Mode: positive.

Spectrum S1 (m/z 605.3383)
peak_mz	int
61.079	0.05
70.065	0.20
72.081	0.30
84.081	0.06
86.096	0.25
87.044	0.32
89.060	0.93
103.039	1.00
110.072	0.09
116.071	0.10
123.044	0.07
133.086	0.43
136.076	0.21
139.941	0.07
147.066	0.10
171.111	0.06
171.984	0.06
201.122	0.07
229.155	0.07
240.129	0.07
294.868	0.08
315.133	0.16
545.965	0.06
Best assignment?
Low-mass fragments fit 136.076 C8H10NO+, 133.086 C6H13O3+, 123.044 C7H7O2+, 116.071 C5H10NO2+, 110.072 C5H8N3+, 103.039 C4H7O3+, 89.060 C4H9O2+, 87.044 C4H7O2+, 86.096 C5H12N+, 84.081 C5H10N+, 72.081 C4H10N+, 70.065 C4H8N+. Candidate ion formulas, none certain: C27H49N4O11+ (score 0.19, explains 82%). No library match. Observed at 170 s.

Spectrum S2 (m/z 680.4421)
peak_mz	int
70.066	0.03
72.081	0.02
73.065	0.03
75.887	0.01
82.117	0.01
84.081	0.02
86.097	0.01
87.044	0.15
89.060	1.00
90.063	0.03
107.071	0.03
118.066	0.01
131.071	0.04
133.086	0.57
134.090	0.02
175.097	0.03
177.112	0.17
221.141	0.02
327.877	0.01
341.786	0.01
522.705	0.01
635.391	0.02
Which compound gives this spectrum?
Likely formula C30H62O15 ([M+NH4]+, ion C30H66NO15+). Likely class: Organooxygen compounds. Estimated probability 0.87. Observed at 172 s.
Peak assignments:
- 177.112 C8H17O4+
- 133.086 C6H13O3+
- 89.060 C4H9O2+
- 87.044 C4H7O2+
Ranked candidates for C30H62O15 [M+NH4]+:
- CCOCCOCCOCCOCCOCCOCCOCCOCCOCCOCCOCCOCCOCCOCCO: 43%
- OCCOCCOCCOCCOCCOCCOCCCCOCCOCCOCCOCCOCCOCCOCCO: 17%
- none of these: 40%

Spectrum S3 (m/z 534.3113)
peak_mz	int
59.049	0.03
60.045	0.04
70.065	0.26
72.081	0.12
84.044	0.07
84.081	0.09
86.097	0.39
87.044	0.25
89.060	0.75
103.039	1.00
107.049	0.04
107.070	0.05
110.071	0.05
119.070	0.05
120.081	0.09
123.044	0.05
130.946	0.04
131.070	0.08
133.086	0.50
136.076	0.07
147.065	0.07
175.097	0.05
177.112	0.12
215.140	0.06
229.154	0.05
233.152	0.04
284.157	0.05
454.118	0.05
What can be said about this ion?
Best ion formula, uncertain: C22H48NO13+. Estimated probability 0.54. Observed at 162 s.
Peak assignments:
- 177.112 C8H17O4+
- 175.097 C8H15O4+
- 147.065 C6H11O4+
- 133.086 C6H13O3+
- 131.070 C6H11O3+
- 123.044 C7H7O2+
- 119.070 C5H11O3+
- 107.070 C4H11O3+
- 103.039 C4H7O3+
- 89.060 C4H9O2+
- 87.044 C4H7O2+

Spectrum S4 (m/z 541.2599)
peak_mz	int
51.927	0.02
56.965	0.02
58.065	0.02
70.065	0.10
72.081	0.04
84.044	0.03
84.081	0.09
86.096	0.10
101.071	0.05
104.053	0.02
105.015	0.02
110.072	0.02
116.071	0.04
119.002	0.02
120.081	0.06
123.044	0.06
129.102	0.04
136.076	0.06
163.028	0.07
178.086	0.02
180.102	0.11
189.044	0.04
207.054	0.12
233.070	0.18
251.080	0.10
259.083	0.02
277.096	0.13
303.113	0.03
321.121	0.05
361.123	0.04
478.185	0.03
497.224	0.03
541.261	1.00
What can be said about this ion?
Low-mass fragments fit 136.076 C8H10NO+, 129.102 C6H13N2O+, 123.044 C7H7O2+, 120.081 C8H10N+, 116.071 C5H10NO2+, 101.071 C4H9N2O+, 86.096 C5H12N+, 84.081 C5H10N+, 84.044 C4H6NO+, 72.081 C4H10N+, 70.065 C4H8N+, 58.065 C3H8N+. No confident formula. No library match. Observed at 159 s.

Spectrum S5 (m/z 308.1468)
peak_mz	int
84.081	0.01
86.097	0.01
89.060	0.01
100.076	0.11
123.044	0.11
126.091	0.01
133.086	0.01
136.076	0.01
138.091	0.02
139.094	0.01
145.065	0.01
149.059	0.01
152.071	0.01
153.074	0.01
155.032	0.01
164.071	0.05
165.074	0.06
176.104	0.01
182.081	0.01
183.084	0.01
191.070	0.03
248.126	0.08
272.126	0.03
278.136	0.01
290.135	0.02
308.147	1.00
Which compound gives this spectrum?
Best ion formula, uncertain: C14H23NNaO5+. This ion alone may not settle the call. Estimated probability 0.71. Observed at 170 s.
Peak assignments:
- 308.147 C14H23NNaO5+ precursor
- 278.136 C13H21NNaO4+ loss of CH2O
- 248.126 C12H19NNaO3+ loss of C2H4O2
- 191.070 C11H11O3+ loss of C3H12NNaO2
- 182.081 C9H12NO3+ loss of C5H11NaO2
- 176.104 C9H15NNaO+ loss of C5H8O4
- 164.071 C9H10NO2+ loss of C5H13NaO3
- 155.032 C5H8NaO4+ loss of C9H15NO
- 152.071 C8H10NO2+ loss of C6H13NaO3
- 149.059 C9H9O2+ loss of C5H14NNaO3
- 145.065 C10H9O+ loss of C4H14NNaO4
- 138.091 C8H12NO+ loss of C6H11NaO4
- 136.076 C8H10NO+ loss of C6H13NaO4
- 133.086 C6H13O3+ loss of C8H10NNaO2
- 126.091 C7H12NO+ loss of C7H11NaO4
- 123.044 C7H7O2+ loss of C7H16NNaO3
- 100.076 C5H10NO+
- 89.060 C4H9O2+
- 86.097 C5H12N+
- 84.081 C5H10N+

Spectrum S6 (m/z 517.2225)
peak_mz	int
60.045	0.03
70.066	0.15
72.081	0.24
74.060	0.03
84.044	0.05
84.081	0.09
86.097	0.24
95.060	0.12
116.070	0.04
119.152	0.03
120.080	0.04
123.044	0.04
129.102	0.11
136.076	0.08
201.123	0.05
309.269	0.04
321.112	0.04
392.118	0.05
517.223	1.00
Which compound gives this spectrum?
Low-mass fragments fit 136.076 C8H10NO+, 129.102 C6H13N2O+, 123.044 C7H7O2+, 120.080 C8H10N+, 116.070 C5H10NO2+, 95.060 C5H7N2+, 86.097 C5H12N+, 84.081 C5H10N+, 84.044 C4H6NO+, 74.060 C3H8NO+, 72.081 C4H10N+, 70.066 C4H8N+, 60.045 C2H6NO+. Candidate ion formulas, none certain: C24H33N6O5S+ (score 0.13, explains 92%). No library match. Observed at 157 s.

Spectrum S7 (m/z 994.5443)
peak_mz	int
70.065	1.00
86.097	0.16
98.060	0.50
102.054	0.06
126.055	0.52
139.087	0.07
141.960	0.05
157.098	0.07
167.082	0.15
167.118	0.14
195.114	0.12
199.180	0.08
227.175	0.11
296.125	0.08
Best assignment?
Low-mass fragments fit 167.118 C9H15N2O+, 167.082 C8H11N2O2+, 157.098 C7H13N2O2+, 139.087 C7H11N2O+, 126.055 C6H8NO2+, 102.054 C4H8NO2+, 98.060 C5H8NO+, 86.097 C5H12N+, 70.065 C4H8N+. No confident formula. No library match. Observed at 173 s.

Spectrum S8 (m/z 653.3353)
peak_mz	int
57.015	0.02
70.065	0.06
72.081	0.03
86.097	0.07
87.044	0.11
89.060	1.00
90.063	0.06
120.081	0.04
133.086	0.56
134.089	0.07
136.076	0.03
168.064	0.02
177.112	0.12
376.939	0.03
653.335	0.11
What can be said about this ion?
Likely formula C28H54O15 ([M+Na]+, ion C28H54NaO15+). This ion alone may not settle the call. Estimated probability 0.88. Observed at 166 s.
Peak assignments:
- 653.335 C28H54NaO15+ precursor
- 177.112 C8H17O4+
- 133.086 C6H13O3+
- 89.060 C4H9O2+
- 87.044 C4H7O2+

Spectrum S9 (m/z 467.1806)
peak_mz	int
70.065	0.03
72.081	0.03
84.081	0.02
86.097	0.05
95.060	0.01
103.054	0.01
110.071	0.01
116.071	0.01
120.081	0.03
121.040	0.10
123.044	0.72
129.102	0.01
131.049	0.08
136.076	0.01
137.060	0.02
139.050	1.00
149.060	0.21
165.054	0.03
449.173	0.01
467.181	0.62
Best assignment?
Candidate ion formulas, none certain: C25H27N2O7+ (score 0.87, explains 95%). Top candidate: [M+H]+ of C25H26N2O7. If C25H27N2O7+: fragment formulas: 149.060 C9H9O2+, 139.050 C6H7N2O2+, 131.049 C9H7O+, 123.044 C7H7O2+, 121.040 C6H5N2O+, 86.097 C5H12N+. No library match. Observed at 160 s.

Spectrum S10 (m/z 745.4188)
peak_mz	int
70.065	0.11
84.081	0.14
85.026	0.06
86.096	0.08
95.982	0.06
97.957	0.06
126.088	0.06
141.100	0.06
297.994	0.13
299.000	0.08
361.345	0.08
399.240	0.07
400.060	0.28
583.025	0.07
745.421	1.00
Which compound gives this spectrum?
Low-mass fragments fit 86.096 C5H12N+, 84.081 C5H10N+, 70.065 C4H8N+. No confident formula. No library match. Observed at 177 s.

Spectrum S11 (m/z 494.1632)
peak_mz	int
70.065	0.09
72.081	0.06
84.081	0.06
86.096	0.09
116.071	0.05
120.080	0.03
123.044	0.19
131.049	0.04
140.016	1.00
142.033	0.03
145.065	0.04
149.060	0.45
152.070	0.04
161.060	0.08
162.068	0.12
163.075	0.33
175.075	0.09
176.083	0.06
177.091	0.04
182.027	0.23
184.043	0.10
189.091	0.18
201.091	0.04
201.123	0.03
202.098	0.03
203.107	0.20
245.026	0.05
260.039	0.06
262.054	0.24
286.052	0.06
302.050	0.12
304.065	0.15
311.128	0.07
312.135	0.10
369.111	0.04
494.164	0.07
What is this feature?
Low-mass fragments fit 123.044 C7H7O2+, 86.096 C5H12N+, 84.081 C5H10N+, 72.081 C4H10N+, 70.065 C4H8N+. No confident formula. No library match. Observed at 181 s.

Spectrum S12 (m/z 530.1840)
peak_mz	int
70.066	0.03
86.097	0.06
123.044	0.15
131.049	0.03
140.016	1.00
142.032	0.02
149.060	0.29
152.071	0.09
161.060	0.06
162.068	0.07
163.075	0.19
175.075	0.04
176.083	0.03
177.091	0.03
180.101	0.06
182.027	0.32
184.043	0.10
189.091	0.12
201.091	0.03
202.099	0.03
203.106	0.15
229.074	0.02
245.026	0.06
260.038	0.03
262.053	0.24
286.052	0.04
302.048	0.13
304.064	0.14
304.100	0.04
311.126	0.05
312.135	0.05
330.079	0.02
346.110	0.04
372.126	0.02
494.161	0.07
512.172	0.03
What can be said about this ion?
Candidate ion formulas, none certain: C27H32NO8S+ (score 0.84, explains 97%). If C27H32NO8S+: fragment formulas: 494.161 C27H28NO6S+, 346.110 C18H20NO4S+, 304.100 C16H18NO3S+, 304.064 C15H14NO4S+, 302.048 C15H12NO4S+, 286.052 C15H12NO3S+, 262.053 C13H12NO3S+, 245.026 C13H9O3S+, 203.106 C13H15O2+, 189.091 C12H13O2+, 184.043 C8H10NO2S+, 182.027 C8H8NO2S+, 180.101 C10H14NO2+, 163.075 C10H11O2+, 161.060 C10H9O2+, 152.071 C8H10NO2+, 149.060 C9H9O2+, 140.016 C6H6NOS+, 123.044 C7H7O2+, 86.097 C5H12N+. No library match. Observed at 180 s.

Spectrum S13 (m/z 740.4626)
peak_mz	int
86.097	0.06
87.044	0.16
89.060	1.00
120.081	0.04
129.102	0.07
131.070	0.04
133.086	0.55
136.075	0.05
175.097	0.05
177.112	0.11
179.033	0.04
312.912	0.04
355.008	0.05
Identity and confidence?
[M+NH4]+ of C32H66O17, probably HO-PEG16-OH, OCCOCCOCCOCCOCCOCCOCCOCCOCCOCCOCCOCCOCCOCCOCCOCCO. Estimated probability 0.82. Observed at 178 s.
Peak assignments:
- 177.112 C8H17O4+ (*CCOCCOCCOCCO)
- 175.097 C8H15O4+
- 133.086 C6H13O3+ (*CCOCCOCCO)
- 131.070 C6H11O3+
- 89.060 C4H9O2+ (*CCOCCO)
- 87.044 C4H7O2+
Ranked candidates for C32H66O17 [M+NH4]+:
- HO-PEG16-OH, OCCOCCOCCOCCOCCOCCOCCOCCOCCOCCOCCOCCOCCOCCOCCOCCO: 82%
- none of these: 18%

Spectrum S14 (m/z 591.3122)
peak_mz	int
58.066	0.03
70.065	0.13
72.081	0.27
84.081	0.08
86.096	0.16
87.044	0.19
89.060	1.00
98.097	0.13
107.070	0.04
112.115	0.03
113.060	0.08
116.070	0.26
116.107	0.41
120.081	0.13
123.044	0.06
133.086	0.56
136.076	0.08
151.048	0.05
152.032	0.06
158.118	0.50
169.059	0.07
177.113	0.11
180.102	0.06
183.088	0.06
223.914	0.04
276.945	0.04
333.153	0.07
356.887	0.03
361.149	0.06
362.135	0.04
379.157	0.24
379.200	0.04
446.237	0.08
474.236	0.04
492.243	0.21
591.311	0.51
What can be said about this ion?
Likely formula C26H44N6O8 ([M+Na]+, ion C26H44N6NaO8+). This ion alone may not settle the call. Estimated probability 0.73. Observed at 179 s.
Peak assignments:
- 591.311 C26H44N6NaO8+ precursor
- 492.243 C21H35N5NaO7+ loss of C5H9NO
- 474.236 C23H32N5O6+ loss of C3H12NNaO2
- 446.237 C20H33N5NaO5+ loss of C6H11NO3
- 379.157 C12H23N6O8+
- 361.149 C15H22N4NaO5+
- 180.102 C10H14NO2+
- 169.059 C5H10N2NaO3+
- 158.118 C8H16NO2+
- 152.032 C5H7NNaO3+
- 151.048 C5H8N2NaO2+
- 136.076 C8H10NO+
- 133.086 C6H13O3+
- 123.044 C7H7O2+
- 120.081 C8H10N+
- 116.107 C6H14NO+
- 116.070 C5H10NO2+
- 113.060 C6H9O2+
- 107.070 C4H11O3+
- 98.097 C6H12N+
- 89.060 C4H9O2+
- 87.044 C4H7O2+
- 86.096 C5H12N+
- 84.081 C5H10N+
- 72.081 C4H10N+
- 70.065 C4H8N+

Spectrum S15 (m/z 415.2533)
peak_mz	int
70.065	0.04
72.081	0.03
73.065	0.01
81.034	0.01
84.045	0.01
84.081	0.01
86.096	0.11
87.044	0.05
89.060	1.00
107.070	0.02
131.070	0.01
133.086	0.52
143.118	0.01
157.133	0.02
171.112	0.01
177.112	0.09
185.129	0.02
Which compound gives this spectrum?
Low-mass fragments fit 133.086 C6H13O3+, 89.060 C4H9O2+, 87.044 C4H7O2+, 86.096 C5H12N+. Candidate ion formulas, none certain: C19H35N4O6+ (score 0.10, explains 100%). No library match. Observed at 167 s.

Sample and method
Sample origin: Homo sapiens
Mass spectrometer: Q Exactive
This injection: treatment: Rox diet; material: feces; time: day 0 of diet; clinical group: rheumatoid arthritis
Project: Pilot Data - Human Rheumatoid arthritis
Tags: blood serum, blood plasma, fecal, human, metabolomics
Accession: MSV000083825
